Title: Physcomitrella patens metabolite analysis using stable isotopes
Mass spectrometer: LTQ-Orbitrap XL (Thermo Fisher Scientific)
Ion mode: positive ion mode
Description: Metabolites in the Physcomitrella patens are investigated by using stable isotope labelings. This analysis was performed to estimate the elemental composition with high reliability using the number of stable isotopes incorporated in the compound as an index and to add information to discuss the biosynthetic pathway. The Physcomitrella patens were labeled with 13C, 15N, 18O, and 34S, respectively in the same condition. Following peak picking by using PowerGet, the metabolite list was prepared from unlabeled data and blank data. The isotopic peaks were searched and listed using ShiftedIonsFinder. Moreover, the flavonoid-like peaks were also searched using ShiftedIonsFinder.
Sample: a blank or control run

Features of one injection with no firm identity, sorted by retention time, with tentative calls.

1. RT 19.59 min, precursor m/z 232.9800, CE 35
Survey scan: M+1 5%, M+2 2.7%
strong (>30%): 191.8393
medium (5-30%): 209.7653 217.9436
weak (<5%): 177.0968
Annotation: Reads as inorganic or metal-containing ion. This scan alone may not settle the call. (p = 0.78)

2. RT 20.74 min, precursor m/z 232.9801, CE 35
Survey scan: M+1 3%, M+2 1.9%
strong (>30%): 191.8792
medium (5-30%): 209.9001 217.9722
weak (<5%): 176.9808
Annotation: Reads as inorganic or metal-containing ion. This scan alone may not settle the call. (p = 0.78)

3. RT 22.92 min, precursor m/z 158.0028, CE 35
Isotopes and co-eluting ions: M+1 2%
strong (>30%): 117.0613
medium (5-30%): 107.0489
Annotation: Reads as inorganic or metal-containing ion. This scan alone may not settle the call. (p = 0.78)

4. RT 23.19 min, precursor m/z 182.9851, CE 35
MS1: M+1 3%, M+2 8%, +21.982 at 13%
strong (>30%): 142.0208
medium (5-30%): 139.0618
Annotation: Reads as inorganic or metal-containing ion. This scan alone may not settle the call. (p = 0.78)

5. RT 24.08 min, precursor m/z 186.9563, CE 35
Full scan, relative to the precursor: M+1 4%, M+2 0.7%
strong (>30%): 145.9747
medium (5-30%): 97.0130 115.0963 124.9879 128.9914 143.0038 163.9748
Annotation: Reads as inorganic or metal-containing ion. This scan alone may not settle the call. (p = 0.78)

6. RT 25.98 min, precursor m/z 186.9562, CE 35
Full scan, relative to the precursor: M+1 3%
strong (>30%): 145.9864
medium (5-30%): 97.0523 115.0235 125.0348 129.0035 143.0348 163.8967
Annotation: Reads as inorganic or metal-containing ion. This scan alone may not settle the call. (p = 0.78)

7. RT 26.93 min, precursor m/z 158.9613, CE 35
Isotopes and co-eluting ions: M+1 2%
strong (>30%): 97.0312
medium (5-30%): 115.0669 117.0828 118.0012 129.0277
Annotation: Reads as inorganic or metal-containing ion. This scan alone may not settle the call. (p = 0.78)

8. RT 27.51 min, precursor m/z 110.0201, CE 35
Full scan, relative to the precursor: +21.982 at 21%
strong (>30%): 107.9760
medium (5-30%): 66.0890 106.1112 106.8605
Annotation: Reads as inorganic or metal-containing ion. (p = 0.65)

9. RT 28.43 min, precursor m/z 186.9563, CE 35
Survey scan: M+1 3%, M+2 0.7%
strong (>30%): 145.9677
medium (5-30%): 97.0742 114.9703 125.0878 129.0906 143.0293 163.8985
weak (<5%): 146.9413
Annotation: Reads as inorganic or metal-containing ion. This scan alone may not settle the call. (p = 0.78)

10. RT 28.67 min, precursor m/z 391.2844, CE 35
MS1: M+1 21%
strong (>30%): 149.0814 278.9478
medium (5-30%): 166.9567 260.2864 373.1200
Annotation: Ion formula probably C24H39O4+. This scan alone may not settle the call. (p = 0.83).
Assigned peaks: 149.0814: C6H13O4+

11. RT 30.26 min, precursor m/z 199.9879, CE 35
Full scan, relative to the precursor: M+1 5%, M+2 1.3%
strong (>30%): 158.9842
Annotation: Reads as inorganic or metal-containing ion. (p = 0.65)

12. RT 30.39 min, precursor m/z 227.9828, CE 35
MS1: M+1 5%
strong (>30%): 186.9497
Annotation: Reads as inorganic or metal-containing ion. (p = 0.65)

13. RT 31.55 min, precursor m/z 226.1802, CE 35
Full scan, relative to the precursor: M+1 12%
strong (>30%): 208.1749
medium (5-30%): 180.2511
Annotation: The ion is C13H24NO2+. Another ion of the same compound would help confirm this. Much of the strong signal is not assigned to this ion.

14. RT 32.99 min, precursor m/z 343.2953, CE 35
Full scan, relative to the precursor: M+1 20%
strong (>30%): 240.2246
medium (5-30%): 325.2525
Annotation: Ion formula probably C19H39N2O3+. This scan alone may not settle the call. Much of the strong signal is not assigned to this ion.

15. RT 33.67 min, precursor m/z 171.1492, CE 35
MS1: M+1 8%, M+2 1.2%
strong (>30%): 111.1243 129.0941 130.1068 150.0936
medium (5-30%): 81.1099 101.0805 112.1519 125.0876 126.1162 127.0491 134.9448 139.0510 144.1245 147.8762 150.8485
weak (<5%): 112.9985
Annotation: Ion formula probably C9H19N2O+. This scan alone may not settle the call. Much of the strong signal is not assigned to this ion.

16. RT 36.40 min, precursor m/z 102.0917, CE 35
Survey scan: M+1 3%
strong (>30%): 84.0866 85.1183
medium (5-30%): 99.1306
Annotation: Ion formula probably C5H12NO+. This scan alone may not settle the call. Much of the strong signal is not assigned to this ion.

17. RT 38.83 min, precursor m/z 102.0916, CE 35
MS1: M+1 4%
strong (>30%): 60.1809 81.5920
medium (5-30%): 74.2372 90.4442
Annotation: Ion formula probably C5H12NO+. This scan alone may not settle the call. Much of the strong signal is not assigned to this ion.

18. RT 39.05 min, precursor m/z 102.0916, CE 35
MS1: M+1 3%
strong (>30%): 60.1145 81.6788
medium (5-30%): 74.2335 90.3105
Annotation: Ion formula probably C5H12NO+. This scan alone may not settle the call. Much of the strong signal is not assigned to this ion.

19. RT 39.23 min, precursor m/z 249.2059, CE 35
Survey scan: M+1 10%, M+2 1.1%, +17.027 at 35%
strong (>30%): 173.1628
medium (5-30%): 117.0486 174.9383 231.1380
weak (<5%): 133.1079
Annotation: Reads as inorganic or metal-containing ion. This scan alone may not settle the call. (p = 0.78)

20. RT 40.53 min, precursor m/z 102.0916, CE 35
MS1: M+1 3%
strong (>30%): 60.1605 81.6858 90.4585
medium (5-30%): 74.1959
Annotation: The ion is C5H12NO+. This scan alone may not settle the call. Much of the strong signal is not assigned to this ion.
